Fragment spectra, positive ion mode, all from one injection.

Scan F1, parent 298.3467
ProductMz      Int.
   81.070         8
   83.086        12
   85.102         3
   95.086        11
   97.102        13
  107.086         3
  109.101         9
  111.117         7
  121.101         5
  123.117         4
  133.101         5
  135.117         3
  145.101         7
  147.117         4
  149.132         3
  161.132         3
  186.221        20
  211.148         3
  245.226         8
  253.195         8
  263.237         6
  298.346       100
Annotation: Ion formula C20H44N+; adduct and structure open. This scan alone may not settle the call. RT 331 s.

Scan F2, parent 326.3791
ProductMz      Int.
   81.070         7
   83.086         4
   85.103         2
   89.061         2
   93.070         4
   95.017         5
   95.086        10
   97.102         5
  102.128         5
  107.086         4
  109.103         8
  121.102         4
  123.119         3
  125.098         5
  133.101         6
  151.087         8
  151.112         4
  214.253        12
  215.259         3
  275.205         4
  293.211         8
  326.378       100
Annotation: Best ion formula, uncertain: C22H48N+. This scan alone may not settle the call. RT 308 s.

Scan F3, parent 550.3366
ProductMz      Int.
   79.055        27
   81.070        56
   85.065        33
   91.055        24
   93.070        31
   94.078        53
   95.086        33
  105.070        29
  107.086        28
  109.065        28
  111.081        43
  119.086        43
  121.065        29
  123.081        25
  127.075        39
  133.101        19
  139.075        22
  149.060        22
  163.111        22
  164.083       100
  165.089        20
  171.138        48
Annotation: Best ion formula, uncertain: C30H48NO8+. RT 336 s.
Peaks: 79.055: C6H7+; 81.070: C6H9+; 85.065: C5H9O+; 91.055: C7H7+; 93.070: C7H9+; 95.086: C7H11+; 105.070: C8H9+; 107.086: C8H11+; 109.065: C7H9O+; 111.081: C7H11O+; 119.086: C9H11+; 121.065: C8H9O+; 123.081: C8H11O+; 127.075: C7H11O2+; 133.101: C10H13+; 139.075: C8H11O2+; 149.060: C9H9O2+; 163.111: C11H15O+; 164.083: C10H12O2+•; 171.138: C10H19O2+

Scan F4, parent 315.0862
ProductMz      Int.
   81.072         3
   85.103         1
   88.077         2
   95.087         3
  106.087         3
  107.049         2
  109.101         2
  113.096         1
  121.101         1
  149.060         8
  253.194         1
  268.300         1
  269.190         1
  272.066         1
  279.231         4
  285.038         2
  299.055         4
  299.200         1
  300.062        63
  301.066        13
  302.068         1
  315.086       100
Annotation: Likely formula C17H14O6 ([M+H]+, ion C17H15O6+). This scan alone may not settle the call. RT 301 s.
Peaks: 149.060: C9H9O2+; 299.055: C16H11O6+; 300.062: C16H12O6+•; 315.086: C17H15O6+ precursor
Candidates for C17H14O6 [M+H]+, with the chance of each: Ermanin, COc1ccc(-c2oc3cc(O)cc(O)c3c(=O)c2OC)cc1, p=7%; Jaranol, COc1cc(O)c2c(=O)c(OC)c(-c3ccc(O)cc3)oc2c1, p=4%; none of these, p=89%

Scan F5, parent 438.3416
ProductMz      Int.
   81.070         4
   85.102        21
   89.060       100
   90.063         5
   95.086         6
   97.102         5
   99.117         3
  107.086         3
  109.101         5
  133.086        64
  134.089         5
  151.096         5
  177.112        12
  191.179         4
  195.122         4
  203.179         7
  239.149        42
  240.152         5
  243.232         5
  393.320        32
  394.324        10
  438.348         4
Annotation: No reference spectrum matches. Formula candidates: C22H48NO7+ (89% of fragment height). If right, neutral C22H44O7, [M+NH4]+. Assuming C22H48NO7+: main product ions: 393.320 C21H45O6+, 243.232 C15H31O2+, 239.149 C10H23O6+, 203.179 C15H23+, 195.122 C8H19O5+, 191.179 C14H23+, 177.112 C8H17O4+, 151.096 C6H15O4+, 133.086 C6H13O3+, 109.101 C8H13+, 97.102 C7H13+, 95.086 C7H11+, 89.060 C4H9O2+, 85.102 C6H13+. Neutral losses: CH3NO to 393.320. RT 333 s.

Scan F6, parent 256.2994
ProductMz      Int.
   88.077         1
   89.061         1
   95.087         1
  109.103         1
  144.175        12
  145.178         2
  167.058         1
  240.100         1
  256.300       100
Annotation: Ion formula C17H38N+; adduct and structure open. Class: Organonitrogen compounds. This scan alone may not settle the call. RT 344 s.
Peaks: 144.175: C9H22N+; 256.300: C17H38N+ precursor

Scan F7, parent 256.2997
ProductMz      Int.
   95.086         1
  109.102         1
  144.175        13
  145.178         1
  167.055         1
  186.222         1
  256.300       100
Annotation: Ion formula C17H38N+; adduct and structure open. Class: Organonitrogen compounds. This scan alone may not settle the call. RT 332 s.
Peaks: 144.175: C9H22N+; 186.222: C12H28N+; 256.300: C17H38N+ precursor

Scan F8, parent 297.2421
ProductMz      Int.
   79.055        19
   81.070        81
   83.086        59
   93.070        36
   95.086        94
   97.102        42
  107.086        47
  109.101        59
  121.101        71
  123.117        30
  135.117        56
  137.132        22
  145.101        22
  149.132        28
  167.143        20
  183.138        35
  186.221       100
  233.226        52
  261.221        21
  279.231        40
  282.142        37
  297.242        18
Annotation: Ion formula C18H33O3+; adduct and structure open. RT 325 s.
Peaks: 79.055: C6H7+; 81.070: C6H9+; 83.086: C6H11+; 93.070: C7H9+; 95.086: C7H11+; 97.102: C7H13+; 107.086: C8H11+; 109.101: C8H13+; 121.101: C9H13+; 123.117: C9H15+; 135.117: C10H15+; 137.132: C10H17+; 145.101: C11H13+; 149.132: C11H17+; 167.143: C11H19O+; 183.138: C11H19O2+; 233.226: C17H29+; 261.221: C18H29O+; 279.231: C18H31O2+; 297.242: C18H33O3+ precursor

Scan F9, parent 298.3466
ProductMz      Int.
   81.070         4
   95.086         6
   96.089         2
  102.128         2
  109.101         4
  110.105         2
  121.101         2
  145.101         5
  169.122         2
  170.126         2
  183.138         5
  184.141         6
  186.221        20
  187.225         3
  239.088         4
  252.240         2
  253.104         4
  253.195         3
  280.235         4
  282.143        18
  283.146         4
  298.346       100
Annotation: Ion formula C20H44N+; adduct and structure open. This scan alone may not settle the call. RT 322 s.

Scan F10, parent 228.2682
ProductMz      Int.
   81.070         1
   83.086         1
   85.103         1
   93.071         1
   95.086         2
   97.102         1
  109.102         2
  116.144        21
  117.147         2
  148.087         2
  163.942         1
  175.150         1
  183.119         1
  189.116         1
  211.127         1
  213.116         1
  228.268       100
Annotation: Ion formula C15H34N+; adduct and structure open. Class: Organonitrogen compounds. This scan alone may not settle the call. RT 310 s.
Peaks: 83.086: C6H11+; 116.144: C7H18N+; 228.268: C15H34N+ precursor

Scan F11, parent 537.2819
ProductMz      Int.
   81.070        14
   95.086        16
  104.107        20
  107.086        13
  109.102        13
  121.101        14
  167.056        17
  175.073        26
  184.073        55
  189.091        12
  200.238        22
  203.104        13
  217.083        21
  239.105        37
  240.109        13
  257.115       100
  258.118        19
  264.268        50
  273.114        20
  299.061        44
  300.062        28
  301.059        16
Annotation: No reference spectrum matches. Formula: undetermined. By mass alone: 121.101 C9H13+, 109.102 C8H13+, 107.086 C8H11+, 104.107 C5H14NO+, 95.086 C7H11+, 81.070 C6H9+. RT 332 s.

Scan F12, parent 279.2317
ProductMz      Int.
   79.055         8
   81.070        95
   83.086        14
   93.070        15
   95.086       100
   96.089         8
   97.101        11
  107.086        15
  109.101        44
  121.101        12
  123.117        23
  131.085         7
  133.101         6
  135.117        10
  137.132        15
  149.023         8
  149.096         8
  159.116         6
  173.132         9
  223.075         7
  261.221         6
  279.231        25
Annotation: Likely the lipid FA 18:3 (C18H30O2, [M+H]+). RT 312 s.
Peaks: 79.055: C6H7+; 81.070: C6H9+; 83.086: C6H11+; 93.070: C7H9+; 95.086: C7H11+; 97.101: C7H13+; 107.086: C8H11+; 109.101: C8H13+; 121.101: C9H13+; 123.117: C9H15+; 131.085: C10H11+; 133.101: C10H13+; 135.117: C10H15+; 137.132: C10H17+; 149.096: C10H13O+; 261.221: C18H29O+; 279.231: C18H31O2+ precursor

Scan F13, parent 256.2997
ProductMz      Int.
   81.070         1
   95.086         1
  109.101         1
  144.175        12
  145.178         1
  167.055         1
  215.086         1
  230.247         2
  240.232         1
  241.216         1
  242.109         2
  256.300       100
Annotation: Ion formula C17H38N+; adduct and structure open. Class: Organonitrogen compounds. This scan alone may not settle the call. RT 315 s.
Peaks: 144.175: C9H22N+; 256.300: C17H38N+ precursor

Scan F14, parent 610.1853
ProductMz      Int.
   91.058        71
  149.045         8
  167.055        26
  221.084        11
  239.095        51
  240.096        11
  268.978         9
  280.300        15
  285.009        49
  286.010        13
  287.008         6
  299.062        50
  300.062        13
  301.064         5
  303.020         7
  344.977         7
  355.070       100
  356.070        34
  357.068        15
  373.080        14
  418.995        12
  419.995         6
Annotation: Likely siloxane background ion. RT 305 s.

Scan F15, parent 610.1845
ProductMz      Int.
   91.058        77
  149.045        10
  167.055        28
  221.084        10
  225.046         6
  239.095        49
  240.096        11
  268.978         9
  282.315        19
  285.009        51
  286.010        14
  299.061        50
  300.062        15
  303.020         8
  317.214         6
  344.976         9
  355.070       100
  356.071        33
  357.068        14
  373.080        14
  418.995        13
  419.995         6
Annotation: Likely siloxane background ion. RT 314 s.

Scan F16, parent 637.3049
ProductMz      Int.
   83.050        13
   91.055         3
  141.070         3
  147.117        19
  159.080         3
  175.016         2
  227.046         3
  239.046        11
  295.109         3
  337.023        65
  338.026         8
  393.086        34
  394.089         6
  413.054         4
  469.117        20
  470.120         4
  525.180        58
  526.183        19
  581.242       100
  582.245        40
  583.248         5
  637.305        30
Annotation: Best ion formula, uncertain: C33H51O8P2+. RT 338 s.
Peaks: 83.050: C5H7O+; 147.117: C11H15+; 239.046: C11H12O4P+; 337.023: C11H15O8P2+; 393.086: C15H23O8P2+; 469.117: C21H27O8P2+; 525.180: C25H35O8P2+; 581.242: C29H43O8P2+; 637.305: C33H51O8P2+ precursor

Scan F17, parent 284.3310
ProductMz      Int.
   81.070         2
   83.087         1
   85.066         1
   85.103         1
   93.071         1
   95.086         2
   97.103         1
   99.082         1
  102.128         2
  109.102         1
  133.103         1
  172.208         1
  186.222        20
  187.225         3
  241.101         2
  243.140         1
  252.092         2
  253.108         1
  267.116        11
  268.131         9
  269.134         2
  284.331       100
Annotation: Ion formula C19H42N+; adduct and structure open. RT 307 s.

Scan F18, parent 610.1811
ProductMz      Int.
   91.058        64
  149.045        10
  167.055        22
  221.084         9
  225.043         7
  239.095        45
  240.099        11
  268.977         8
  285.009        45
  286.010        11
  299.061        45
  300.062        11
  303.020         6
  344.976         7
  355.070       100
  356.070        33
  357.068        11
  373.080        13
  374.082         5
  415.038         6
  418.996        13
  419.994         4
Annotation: Likely siloxane background ion. RT 299 s.

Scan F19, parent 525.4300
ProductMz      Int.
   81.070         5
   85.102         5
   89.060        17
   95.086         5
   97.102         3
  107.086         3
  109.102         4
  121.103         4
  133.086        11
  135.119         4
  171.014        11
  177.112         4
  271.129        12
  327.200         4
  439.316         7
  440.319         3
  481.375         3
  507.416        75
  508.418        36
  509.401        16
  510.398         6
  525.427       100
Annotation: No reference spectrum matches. Formula: undetermined. By mass alone: 95.086 C7H11+, 89.060 C4H9O2+, 85.102 C6H13+, 81.070 C6H9+. RT 342 s.

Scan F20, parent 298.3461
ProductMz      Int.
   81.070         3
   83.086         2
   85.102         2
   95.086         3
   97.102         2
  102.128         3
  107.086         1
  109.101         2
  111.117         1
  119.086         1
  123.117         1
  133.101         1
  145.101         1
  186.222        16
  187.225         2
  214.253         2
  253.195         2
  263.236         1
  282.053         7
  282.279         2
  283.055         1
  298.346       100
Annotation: Best ion formula, uncertain: C20H44N+. Class: Organonitrogen compounds. RT 304 s.
Peaks: 83.086: C6H11+; 85.102: C6H13+; 97.102: C7H13+; 102.128: C6H16N+; 111.117: C8H15+; 186.222: C12H28N+; 214.253: C14H32N+; 298.346: C20H44N+ precursor

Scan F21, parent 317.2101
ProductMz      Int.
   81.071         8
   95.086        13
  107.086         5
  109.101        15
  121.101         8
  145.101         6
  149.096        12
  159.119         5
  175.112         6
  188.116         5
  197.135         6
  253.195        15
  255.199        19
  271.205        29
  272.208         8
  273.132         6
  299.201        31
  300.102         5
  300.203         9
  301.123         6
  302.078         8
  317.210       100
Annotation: Likely formula C20H28O3 ([M+H]+, ion C20H29O3+). RT 308 s.
Peaks: 95.086: C7H11+; 107.086: C8H11+; 109.101: C8H13+; 121.101: C9H13+; 145.101: C11H13+; 149.096: C10H13O+; 175.112: C12H15O+; 253.195: C19H25+; 271.205: C19H27O+; 299.201: C20H27O2+; 317.210: C20H29O3+ precursor

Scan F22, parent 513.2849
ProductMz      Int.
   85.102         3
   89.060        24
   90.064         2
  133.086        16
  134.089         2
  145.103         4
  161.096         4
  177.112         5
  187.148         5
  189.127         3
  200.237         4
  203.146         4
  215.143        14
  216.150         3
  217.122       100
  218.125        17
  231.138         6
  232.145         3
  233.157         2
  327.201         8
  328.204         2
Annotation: Best ion formula, uncertain: C30H41O7+. RT 326 s.
Peaks: 161.096: C11H13O+; 187.148: C14H19+; 215.143: C15H19O+; 217.122: C14H17O2+; 231.138: C15H19O2+

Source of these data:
Source given for the study: Homo sapiens
Acquired on: Q Exactive
Preparation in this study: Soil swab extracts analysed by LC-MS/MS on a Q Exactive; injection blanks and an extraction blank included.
Treatment: corpse decomposition
Health: post rupture
Material: soil beneath corpse left hip
Time: 6 days since placement
Setting: pine forest
Project: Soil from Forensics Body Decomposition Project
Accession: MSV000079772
